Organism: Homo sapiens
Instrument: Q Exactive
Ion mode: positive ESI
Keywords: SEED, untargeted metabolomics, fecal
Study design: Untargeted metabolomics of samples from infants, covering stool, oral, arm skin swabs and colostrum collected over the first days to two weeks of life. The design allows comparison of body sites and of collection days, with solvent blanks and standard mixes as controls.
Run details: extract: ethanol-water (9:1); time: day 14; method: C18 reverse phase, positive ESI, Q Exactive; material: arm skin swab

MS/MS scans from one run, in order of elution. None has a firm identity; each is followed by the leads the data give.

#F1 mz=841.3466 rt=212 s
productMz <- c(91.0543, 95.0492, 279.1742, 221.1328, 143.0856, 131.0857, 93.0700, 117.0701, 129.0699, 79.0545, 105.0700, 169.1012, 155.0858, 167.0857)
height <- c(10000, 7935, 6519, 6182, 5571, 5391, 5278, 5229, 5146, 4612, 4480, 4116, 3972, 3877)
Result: By mass alone: 169.1012 C13H13+, 155.0858 C12H11+, 143.0856 C11H11+, 131.0857 C10H11+, 129.0699 C10H9+, 117.0701 C9H9+, 105.0700 C8H9+, 93.0700 C7H9+, 91.0543 C7H7+, 79.0545 C6H7+. Commonly read as 91.0543 (benzyl or tropylium), though other structures fit.

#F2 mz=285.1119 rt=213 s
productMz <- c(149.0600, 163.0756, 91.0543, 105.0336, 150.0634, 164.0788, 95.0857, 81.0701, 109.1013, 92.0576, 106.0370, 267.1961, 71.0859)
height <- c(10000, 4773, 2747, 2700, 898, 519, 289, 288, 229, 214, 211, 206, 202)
assignment <- c("C9H9O2+", "C10H11O2+", "C7H7+", "C7H5O+", NA, NA, NA, NA, NA, NA, NA, NA, NA)
Result: [M+H]+ of C17H16O4; best candidate, uncertain: 2-(2-phenylacetyl)oxyethyl benzoate, O=C(Cc1ccccc1)OCCOC(=O)c1ccccc1. Estimated probability 0.52.
Possible structures for C17H16O4 [M+H]+ (probability): 0.52 2-(2-phenylacetyl)oxyethyl benzoate, O=C(Cc1ccccc1)OCCOC(=O)c1ccccc1; 0.48 none of these

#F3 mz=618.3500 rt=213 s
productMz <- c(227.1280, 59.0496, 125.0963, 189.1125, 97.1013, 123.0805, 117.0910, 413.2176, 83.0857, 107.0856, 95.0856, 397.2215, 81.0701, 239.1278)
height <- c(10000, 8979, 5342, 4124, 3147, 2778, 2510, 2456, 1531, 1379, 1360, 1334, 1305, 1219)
assignment <- c("C12H19O4+", "C3H7O+", "C8H13O+", "C9H17O4+", "C7H13+", "C8H11O+", "C6H13O2+", "C21H33O8+", "C6H11+", "C8H11+", "C7H11+", "C21H33O7+", "C6H9+", "C13H19O4+")
Result: Best ion formula, uncertain: C30H52NO12+. This ion alone may not settle the call. Estimated probability 0.73.

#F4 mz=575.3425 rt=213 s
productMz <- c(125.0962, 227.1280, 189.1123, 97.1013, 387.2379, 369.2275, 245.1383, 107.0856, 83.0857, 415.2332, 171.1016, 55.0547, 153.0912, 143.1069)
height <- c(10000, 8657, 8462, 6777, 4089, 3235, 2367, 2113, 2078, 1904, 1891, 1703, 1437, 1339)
assignment <- c("C8H13O+", "C12H19O4+", "C9H17O4+", "C7H13+", "C20H35O7+", "C20H33O6+", "C12H21O5+", "C8H11+", "C6H11+", "C21H35O8+", "C9H15O3+", "C4H7+", "C9H13O2+", "C8H15O2+")
Result: Best ion formula, uncertain: C29H51O11+.

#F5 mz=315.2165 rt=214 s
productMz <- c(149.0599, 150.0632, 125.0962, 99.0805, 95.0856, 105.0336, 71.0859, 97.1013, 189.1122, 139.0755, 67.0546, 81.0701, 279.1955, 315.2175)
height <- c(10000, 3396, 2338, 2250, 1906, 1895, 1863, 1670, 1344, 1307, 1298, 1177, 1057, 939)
assignment <- c("C9H9O2+", NA, "C8H13O+", "C6H11O+", "C7H11+", "C7H5O+", "C5H11+", "C7H13+", "C9H17O4+", "C8H11O2+", "C5H7+", "C6H9+", "C17H27O3+ (loss of 2 H2O)", "precursor")
Result: Likely formula C17H30O5 ([M+H]+, ion C17H31O5+). Estimated probability 0.81.

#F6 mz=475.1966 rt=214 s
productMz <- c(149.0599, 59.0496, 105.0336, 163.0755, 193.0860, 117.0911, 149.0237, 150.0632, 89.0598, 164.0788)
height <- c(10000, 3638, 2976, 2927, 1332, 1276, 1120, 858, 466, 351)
assignment <- c("C9H9O2+", "C3H7O+", "C7H5O+", "C10H11O2+", "C11H13O3+", "C6H13O2+", "C8H5O3+", NA, "C4H9O2+", NA)
Result: Best ion formula, uncertain: C25H31O9+. A better scan would help confirm this. Estimated probability 0.75.

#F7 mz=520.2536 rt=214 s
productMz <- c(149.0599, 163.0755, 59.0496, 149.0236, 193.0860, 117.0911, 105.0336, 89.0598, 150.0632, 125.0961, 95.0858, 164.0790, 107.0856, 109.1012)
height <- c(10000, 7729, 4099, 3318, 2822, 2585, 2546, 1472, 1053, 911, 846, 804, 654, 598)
assignment <- c("C9H9O2+", "C10H11O2+", "C3H7O+", "C8H5O3+", "C11H13O3+", "C6H13O2+", "C7H5O+", "C4H9O2+", NA, "C8H13O+", "C7H11+", NA, "C8H11+", "C8H13+")
Result: Best ion formula, uncertain: C27H38NO9+. Estimated probability 0.56.

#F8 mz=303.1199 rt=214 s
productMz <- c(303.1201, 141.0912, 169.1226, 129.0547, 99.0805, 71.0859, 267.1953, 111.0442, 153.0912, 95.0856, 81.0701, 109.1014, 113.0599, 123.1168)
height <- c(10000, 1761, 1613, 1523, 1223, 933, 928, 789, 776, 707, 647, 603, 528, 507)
assignment <- c("precursor", "C8H13O2+", "C10H17O2+", "C6H9O3+", "C6H11O+", "C5H11+", NA, "C6H7O2+", "C9H13O2+", "C7H11+", "C6H9+", "C8H13+", "C6H9O2+", "C9H15+")
Result: Best ion formula, uncertain: C15H20NaO5+. Estimated probability 0.56.

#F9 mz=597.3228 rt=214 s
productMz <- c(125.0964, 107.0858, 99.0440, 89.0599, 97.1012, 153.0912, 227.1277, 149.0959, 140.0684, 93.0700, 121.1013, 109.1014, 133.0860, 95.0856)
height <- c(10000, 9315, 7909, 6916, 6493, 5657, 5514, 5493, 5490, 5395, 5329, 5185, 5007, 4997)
assignment <- c("C8H13O+", "C8H11+", "C5H7O2+", "C4H9O2+", "C7H13+", "C9H13O2+", "C12H19O4+", "C10H13O+", NA, "C7H9+", "C9H13+", "C8H13+", "C6H13O3+", "C7H11+")
Result: Best ion formula, uncertain: C29H50NaO11+.

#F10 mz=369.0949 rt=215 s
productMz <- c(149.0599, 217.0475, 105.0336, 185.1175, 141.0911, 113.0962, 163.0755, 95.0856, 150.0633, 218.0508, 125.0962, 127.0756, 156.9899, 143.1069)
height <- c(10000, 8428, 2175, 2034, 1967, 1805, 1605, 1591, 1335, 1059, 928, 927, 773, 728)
assignment <- c("C9H9O2+", "C10H10NaO4+", "C7H5O+", NA, "C8H13O2+", "C7H13O+", "C10H11O2+", "C7H11+", NA, NA, "C8H13O+", "C7H11O2+", NA, NA)
Result: Best ion formula, uncertain: C18H18NaO7+. This ion alone may not settle the call. Estimated probability 0.59.

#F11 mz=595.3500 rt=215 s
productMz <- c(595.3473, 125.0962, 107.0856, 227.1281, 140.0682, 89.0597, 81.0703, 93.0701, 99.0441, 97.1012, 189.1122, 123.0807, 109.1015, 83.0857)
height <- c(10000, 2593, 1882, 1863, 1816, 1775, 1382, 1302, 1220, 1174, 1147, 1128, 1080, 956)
assignment <- c("precursor", "C8H13O+", "C8H11+", "C12H19O4+", NA, "C4H9O2+", "C6H9+", "C7H9+", "C5H7O2+", "C7H13+", "C9H17O4+", "C8H11O+", "C8H13+", "C6H11+")
Result: Best ion formula, uncertain: C32H51O10+. A better scan would help confirm this. Estimated probability 0.68.

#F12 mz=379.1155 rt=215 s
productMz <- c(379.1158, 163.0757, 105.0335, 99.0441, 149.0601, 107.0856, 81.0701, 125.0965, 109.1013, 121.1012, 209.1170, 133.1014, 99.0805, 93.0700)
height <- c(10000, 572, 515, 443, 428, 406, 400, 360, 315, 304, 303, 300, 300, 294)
assignment <- c("precursor", "C10H11O2+", "C7H5O+", "C5H7O2+", "C9H9O2+", "C8H11+", "C6H9+", "C8H13O+", "C8H13+", "C9H13+", "C12H17O3+", "C10H13+", "C6H11O+", "C7H9+")
Result: Likely formula C20H20O6 ([M+Na]+, ion C20H20NaO6+). A better scan would help confirm this. Estimated probability 0.70.
Possible structures for C20H20O6 [M+Na]+ (probability): 0.12 Pluviatilol, COc1cc(C2OCC3C(c4ccc5c(c4)OCO5)OCC23)ccc1O; 0.88 none of these

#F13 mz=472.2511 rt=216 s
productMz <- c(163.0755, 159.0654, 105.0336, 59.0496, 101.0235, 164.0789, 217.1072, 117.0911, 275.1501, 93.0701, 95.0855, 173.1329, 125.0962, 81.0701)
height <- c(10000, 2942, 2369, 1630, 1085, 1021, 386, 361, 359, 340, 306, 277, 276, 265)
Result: By mass alone: 101.0235 C4H5O3+, 59.0496 C3H7O+.

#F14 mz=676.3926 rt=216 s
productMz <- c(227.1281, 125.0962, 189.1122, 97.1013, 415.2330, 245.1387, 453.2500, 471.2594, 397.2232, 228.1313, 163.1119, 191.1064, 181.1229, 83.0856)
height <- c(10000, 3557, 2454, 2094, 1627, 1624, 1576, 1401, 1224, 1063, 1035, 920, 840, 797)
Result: By mass alone: 97.1013 C7H13+, 83.0856 C6H11+. Formula candidates: C33H58NO13+, score 0.09.

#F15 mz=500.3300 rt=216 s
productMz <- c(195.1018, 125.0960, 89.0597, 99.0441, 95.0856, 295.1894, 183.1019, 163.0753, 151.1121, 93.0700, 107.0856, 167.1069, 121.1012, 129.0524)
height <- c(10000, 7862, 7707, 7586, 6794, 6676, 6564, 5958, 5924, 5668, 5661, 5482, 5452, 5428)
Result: By mass alone: 121.1012 C9H13+, 107.0856 C8H11+, 95.0856 C7H11+, 93.0700 C7H9+, 89.0597 C4H9O2+. Commonly read as 89.0597 (polyethylene glycol unit), though other structures fit.
